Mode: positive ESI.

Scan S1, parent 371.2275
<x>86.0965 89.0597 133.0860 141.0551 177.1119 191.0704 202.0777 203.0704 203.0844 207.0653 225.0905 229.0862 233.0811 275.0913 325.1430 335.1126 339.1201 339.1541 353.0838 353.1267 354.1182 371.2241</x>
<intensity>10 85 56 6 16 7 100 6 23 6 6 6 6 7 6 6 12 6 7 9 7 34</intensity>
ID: By mass alone: 141.0551 C7H9O3+, 133.0860 C6H13O3+, 89.0597 C4H9O2+, 86.0965 C5H12N+. Observed at 3.2 min.

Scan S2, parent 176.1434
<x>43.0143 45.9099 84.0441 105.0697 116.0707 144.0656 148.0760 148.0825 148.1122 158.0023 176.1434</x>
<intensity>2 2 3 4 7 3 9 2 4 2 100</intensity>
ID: Mass differences fit C2H4 to 148.1122. By mass alone: 148.1122 C10H14N+, 105.0697 C8H9+. Observed at 3.2 min.

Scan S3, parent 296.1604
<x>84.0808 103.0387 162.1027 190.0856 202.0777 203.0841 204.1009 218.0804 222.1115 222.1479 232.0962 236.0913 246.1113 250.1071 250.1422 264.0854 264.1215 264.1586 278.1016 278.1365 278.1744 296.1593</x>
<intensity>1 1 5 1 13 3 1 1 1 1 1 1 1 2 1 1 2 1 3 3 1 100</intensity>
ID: Tentative composition C14H22N3O4+. Another ion of the same compound would help confirm this. Observed at 3.2 min.

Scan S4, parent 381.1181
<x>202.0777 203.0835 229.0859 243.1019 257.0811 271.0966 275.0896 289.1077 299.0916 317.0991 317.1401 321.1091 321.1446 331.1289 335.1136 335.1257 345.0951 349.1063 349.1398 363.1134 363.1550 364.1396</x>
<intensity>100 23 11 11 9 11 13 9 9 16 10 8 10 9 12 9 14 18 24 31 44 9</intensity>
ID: Tentative composition C18H21O9+. Another ion of the same compound would help confirm this. Observed at 3.2 min.

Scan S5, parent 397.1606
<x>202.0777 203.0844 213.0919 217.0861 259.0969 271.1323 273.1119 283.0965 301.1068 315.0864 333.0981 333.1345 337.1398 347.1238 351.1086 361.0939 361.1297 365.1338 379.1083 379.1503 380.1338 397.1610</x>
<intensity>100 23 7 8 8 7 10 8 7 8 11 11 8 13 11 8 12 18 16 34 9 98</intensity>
<ion>"" "" "C14H13O2+ (loss of C4H12N2O6)" "C13H13O3+ (loss of C5H12N2O5)" "C15H15O4+ (loss of C3H10N2O4)" "C17H19O3+ (loss of CH6N2O5)" "C16H17O4+ (loss of C2H8N2O4)" "C17H15O4+ (loss of CH10N2O4)" "C17H17O5+ (loss of CH8N2O3)" "C17H15O6+ (loss of CH10N2O2)" "" "" "C16H21N2O6+ (loss of C2H4O2)" "C17H19N2O6+ (loss of CH6O2)" "" "" "" "C17H21N2O7+ (loss of CH4O)" "" "C18H23N2O7+ (loss of H2O)" "C18H22NO8+ (loss of NH3)" "C18H25N2O8+ precursor"</ion>
ID: Tentative composition C18H25N2O8+. Observed at 3.2 min.

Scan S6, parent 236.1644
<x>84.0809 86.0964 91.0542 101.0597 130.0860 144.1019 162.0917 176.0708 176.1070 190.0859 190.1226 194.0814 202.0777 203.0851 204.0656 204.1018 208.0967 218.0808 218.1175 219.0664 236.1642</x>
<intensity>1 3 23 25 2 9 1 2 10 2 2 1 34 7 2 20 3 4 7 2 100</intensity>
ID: Tentative composition C14H22NO2+. A better scan would help confirm this. Observed at 3.2 min.

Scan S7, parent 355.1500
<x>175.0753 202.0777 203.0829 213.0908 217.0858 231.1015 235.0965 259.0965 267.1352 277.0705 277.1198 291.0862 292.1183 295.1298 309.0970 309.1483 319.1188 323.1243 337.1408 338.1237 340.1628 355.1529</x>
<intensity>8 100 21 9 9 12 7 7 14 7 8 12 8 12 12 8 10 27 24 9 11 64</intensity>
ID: Tentative composition C16H23N2O7+. Another ion of the same compound would help confirm this. Observed at 3.2 min.

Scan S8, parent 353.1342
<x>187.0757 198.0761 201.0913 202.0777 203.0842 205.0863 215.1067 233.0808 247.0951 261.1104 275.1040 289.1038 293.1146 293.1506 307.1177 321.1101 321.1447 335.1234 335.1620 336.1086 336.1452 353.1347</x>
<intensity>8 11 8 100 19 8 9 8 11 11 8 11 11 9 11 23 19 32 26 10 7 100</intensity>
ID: Tentative composition C16H21N2O7+. This spectrum alone may not be enough to confirm it. Observed at 3.2 min.

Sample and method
Listed for the study as a whole: Synechococcus, environmental samples
Acquired on: Orbitrap Exploris 480
Material: DOM extract with medium algal extract (15 ug)
Method: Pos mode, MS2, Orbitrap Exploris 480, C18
Project: DOM Interlab Ring Trial LCMS - Lab 26
